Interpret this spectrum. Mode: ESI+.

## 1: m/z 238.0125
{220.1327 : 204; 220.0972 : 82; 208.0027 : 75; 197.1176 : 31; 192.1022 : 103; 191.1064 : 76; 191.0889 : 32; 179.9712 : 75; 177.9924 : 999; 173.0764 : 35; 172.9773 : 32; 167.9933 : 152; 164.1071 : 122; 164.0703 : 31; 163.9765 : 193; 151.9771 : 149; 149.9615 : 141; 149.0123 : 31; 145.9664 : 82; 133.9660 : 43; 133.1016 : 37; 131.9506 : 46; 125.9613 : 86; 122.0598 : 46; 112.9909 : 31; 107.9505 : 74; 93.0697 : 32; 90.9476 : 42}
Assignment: Likely inorganic or metal-containing ion. A better scan would help confirm this. (p = 0.78). Elutes at 190 s.

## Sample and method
Organism: Equus quagga boehmi
Instrument: Q Exactive
Method: LC-MS/MS, Q Exactive, DDA
Material: feces
Extract: 50% methanol
Dataset: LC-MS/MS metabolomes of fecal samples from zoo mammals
Keywords: Feces
Accession: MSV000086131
